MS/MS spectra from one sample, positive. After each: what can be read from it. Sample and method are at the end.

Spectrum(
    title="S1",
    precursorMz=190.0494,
    peak_list={89.0374: (0.14, "C7H5+"), 91.0533: (0.07, "C7H7+ (loss of C3HNO3)"), 109.1060: 0.07, 116.0480: (1.00, "C8H6N+ (loss of C2H2O3)"), 117.0532: 0.11, 144.0444: (0.72, "C9H6NO+ (loss of CH2O2)"), 145.0442: 0.12, 161.9614: 0.08, 162.0537: (0.72, "C9H8NO2+ (loss of CO)"), 163.0377: (0.08, "C9H7O3+ (loss of HCN)")}
)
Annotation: [M+H]+ of C10H7NO3, probably Kynurenic acid, O=C(O)c1cc(=O)c2ccccc2[nH]1. A better scan would help confirm this. Elutes at 2.2 min.
Ranked candidates for C10H7NO3 [M+H]+: 83% Kynurenic acid, O=C(O)c1cc(=O)c2ccccc2[nH]1; 17% none of these

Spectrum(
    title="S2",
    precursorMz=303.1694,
    peak_list={110.0974: 0.08, 120.0778: 0.19, 121.0873: (0.18, "C8H11N+•"), 124.0755: (0.32, "C7H10NO+"), 134.0961: (0.16, "C9H12N+"), 138.0923: 0.20, 144.0777: 0.08, 162.0970: 0.10, 180.1015: (1.00, "C10H14NO2+"), 181.1049: 0.23}
)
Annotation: Likely formula C17H22N2O3 ([M+H]+, ion C17H23N2O3+). Elutes at 2.0 min.

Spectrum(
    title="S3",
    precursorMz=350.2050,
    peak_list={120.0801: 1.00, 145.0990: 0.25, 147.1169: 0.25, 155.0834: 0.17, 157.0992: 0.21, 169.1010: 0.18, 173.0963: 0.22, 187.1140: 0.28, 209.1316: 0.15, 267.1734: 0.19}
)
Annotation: The ion is C18H28N3O4+. A better scan would help confirm this. Elutes at 2.0 min.

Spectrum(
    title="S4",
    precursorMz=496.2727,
    peak_list={126.0218: (1.00, "C2H8NO3S+"), 159.1178: 0.43, 208.0614: 0.51, 211.1481: (0.49, "C16H19+"), 227.1438: 0.46, 243.1703: 0.48, 319.2415: (0.46, "C24H31+"), 337.2500: (0.74, "C24H33O+"), 462.2644: 0.78, 463.2697: 0.50}
)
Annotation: Likely CC(CCC(=O)NCCS(=O)(=O)O)C1CCC2C3C(O)CC4CC(O)CCC4(C)C3CC(=O)C12C or a close isomer (C26H43NO7S, [M+H-H2O]+). Elutes at 2.1 min.

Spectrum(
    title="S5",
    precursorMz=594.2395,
    peak_list={126.0211: (0.37, "C2H8NO3S+"), 208.0636: (0.33, "C7H14NO4S+"), 229.1577: (0.20, "C16H21O+"), 335.2356: (0.79, "C24H31O+"), 336.2396: 0.27, 353.2462: (0.47, "C24H33O2+"), 460.2503: 0.60, 461.2534: 0.25, 478.2608: 1.00, 479.2628: 0.37}
)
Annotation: Likely formula C26H43NO10S2 ([M+H]+, ion C26H44NO10S2+). Likely class: Steroids and steroid derivatives. Elutes at 2.0 min.
Ranked candidates for C26H43NO10S2 [M+H]+: 4% CC(CCC(=O)NCCS(=O)(=O)O)C1CCC2C3C(=O)CC4CC(OS(=O)(=O)O)CCC4(C)C3CC(O)C12C (in silico); 3% CC(CCC(=O)NCCS(=O)(=O)O)C1CCC2C3C(OS(=O)(=O)O)CC4CC(=O)CCC4(C)C3CC(O)C12C (in silico); 3% CC(CCC(=O)NCCS(=O)(=O)O)C1CCC2C3C(O)CC4CC(=O)CCC4(C)C3CC(OS(=O)(=O)O)C12C (in silico); 90% none of these

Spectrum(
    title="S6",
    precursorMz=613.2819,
    peak_list={126.0208: (0.12, "C2H8NO3S+"), 208.0626: (0.09, "C7H14NO4S+"), 227.1425: (0.08, "C16H19O+"), 319.2411: 0.13, 337.2510: 0.40, 338.2566: 0.11, 462.2657: (1.00, "C22H40NO9+"), 463.2682: 0.34, 480.2765: 0.19, 498.2875: (0.09, "C23H48NO6S2+")}
)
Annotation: [M+NH4]+ of C26H45NO10S2; a weak lead is 3-Sulfocholyltaurine, CC(CCC(=O)NCCS(=O)(=O)O)C1CCC2C3C(O)CC4CC(OS(=O)(=O)O)CCC4(C)C3CC(O)C12C or something close to it. Likely class: Steroids and steroid derivatives. Elutes at 2.2 min.
Ranked candidates for C26H45NO10S2 [M+NH4]+: 28% 3-Sulfocholyltaurine, CC(CCC(=O)NCCS(=O)(=O)O)C1CCC2C3C(O)CC4CC(OS(=O)(=O)O)CCC4(C)C3CC(O)C12C; 14% CC(CCC(=O)NCCS(=O)(=O)O)C1CCC2C3C(OS(=O)(=O)O)CC4CC(O)CCC4(C)C3CC(O)C12C; 3% CC(CCC(=O)NCCS(=O)(=O)O)C1CCC2C3C(O)CC4CC(O)CCC4(C)C3CC(OS(=O)(=O)O)C12C (in silico); 55% none of these

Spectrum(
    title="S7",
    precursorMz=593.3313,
    peak_list={343.1653: (1.00, "C19H23N2O4+"), 344.1717: (0.77, "C19H24N2O4+•"), 345.1747: 0.12, 466.2323: (0.05, "C26H32N3O5+"), 467.2381: 0.04, 468.2473: (0.13, "C26H34N3O5+"), 469.2543: 0.09, 591.3165: 0.12, 593.3323: (0.26, "precursor")}
)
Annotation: Likely formula C33H44N4O6 ([M+H]+, ion C33H45N4O6+). Likely class: Tetrapyrroles and derivatives. Elutes at 2.2 min.
Ranked candidates for C33H44N4O6 [M+H]+: 12% CCC1=C(C)C(=O)NC1CC1=NC(=Cc2[nH]c(CC3NC(=O)C(CC)C3C)c(C)c2CCC(=O)O)C(CCC(=O)O)=C1C (in silico); 4% CCC=C(C)C(Cc1[nH]c(C=C2N=C(CC3NC(=O)C(C)=C3CC)C(C)=C2CCC(=O)O)c(CCC(=O)O)c1C)NC=O; 84% none of these

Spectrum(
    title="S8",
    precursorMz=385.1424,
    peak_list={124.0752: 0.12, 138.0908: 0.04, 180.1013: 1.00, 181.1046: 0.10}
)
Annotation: By mass alone: 124.0752 C7H10NO+. Ranked ion formulas (unconfirmed): C17H25N2O6S+ (score 0.43, explains 88%). Elutes at 2.1 min.

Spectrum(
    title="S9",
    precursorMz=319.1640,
    peak_list={106.0650: (0.15, "C7H8N+"), 108.0784: 0.18, 134.0595: (0.25, "C8H8NO+"), 136.0742: (0.16, "C8H10NO+"), 148.0758: (1.00, "C9H10NO+"), 150.0893: 0.18, 166.0856: (0.49, "C9H12NO2+"), 167.0907: 0.24, 176.0696: (0.13, "C10H10NO2+"), 194.0797: (0.48, "C10H12NO3+")}
)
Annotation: Ion formula probably C17H23N2O4+. Elutes at 2.2 min.

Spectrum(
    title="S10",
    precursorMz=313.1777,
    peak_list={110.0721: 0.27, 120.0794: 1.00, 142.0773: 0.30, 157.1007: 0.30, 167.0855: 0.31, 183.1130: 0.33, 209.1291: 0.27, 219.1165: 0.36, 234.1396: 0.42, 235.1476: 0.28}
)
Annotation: By mass alone: 157.1007 C12H13+, 120.0794 C8H10N+. Possible markers: 120.0794 (phenylalanine immonium). Elutes at 2.0 min.

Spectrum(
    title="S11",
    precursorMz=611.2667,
    peak_list={126.0221: (0.11, "C2H8NO3S+"), 208.0628: (0.14, "C7H14NO4S+"), 319.2398: 0.10, 335.2361: 0.21, 337.2511: 0.41, 460.2479: (0.18, "C23H40O7S+•"), 462.2649: 1.00, 463.2671: 0.18, 478.2606: (0.38, "C22H40NO10+"), 480.2724: 0.24}
)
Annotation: Likely formula C26H43NO10S2 ([M+NH4]+, ion C26H47N2O10S2+). A better scan would help confirm this. Elutes at 2.1 min.

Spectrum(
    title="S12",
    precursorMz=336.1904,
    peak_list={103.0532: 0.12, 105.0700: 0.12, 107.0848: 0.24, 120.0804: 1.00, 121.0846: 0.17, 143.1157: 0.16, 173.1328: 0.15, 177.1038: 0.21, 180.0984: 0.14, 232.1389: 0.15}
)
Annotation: Ion formula probably C17H26N3O4+. Elutes at 2.0 min.

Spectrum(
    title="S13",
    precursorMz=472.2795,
    peak_list={107.0493: (0.22, "C7H7O+"), 137.0579: (0.23, "C6H7N3O+•"), 170.0580: 0.16, 205.1335: (0.20, "C12H17N2O+"), 206.1172: (0.92, "C12H16NO2+"), 207.1192: 0.16, 235.1437: (0.20, "C13H19N2O2+"), 236.1271: (1.00, "C13H18NO3+"), 276.2005: 0.17, 472.2762: (0.45, "precursor")}
)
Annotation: Ion formula probably C26H38N3O5+. Elutes at 2.0 min.
Ranked candidates for C26H37N3O5 [M+H]+: 7% COc1cc(CCC(=O)NCCCN(CCCCN)C(=O)CCc2ccc(O)cc2)ccc1O (in silico); 3% COc1cc(CCC(=O)NCCCCNCCCNC(=O)CCc2ccc(O)cc2)ccc1O (in silico); 90% none of these

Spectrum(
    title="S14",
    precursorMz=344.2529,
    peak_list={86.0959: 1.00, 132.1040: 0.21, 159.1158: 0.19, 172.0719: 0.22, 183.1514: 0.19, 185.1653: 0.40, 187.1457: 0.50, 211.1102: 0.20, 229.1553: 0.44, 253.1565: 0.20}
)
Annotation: Ion formula probably C17H34N3O4+. A better scan would help confirm this. Elutes at 2.0 min.

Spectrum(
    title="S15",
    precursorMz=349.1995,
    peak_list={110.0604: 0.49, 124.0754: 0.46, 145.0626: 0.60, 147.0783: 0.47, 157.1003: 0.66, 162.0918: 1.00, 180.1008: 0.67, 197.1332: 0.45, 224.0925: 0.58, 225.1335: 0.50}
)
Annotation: Ion formula probably C20H29O5+. Elutes at 2.2 min.

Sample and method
Sample origin: Mus musculus
Mass spectrometer: impact
Genotype: ApoE knockout
Material: feces
Study: ApoE-Knockout Mice Hypoxia Antibiotics
Accession: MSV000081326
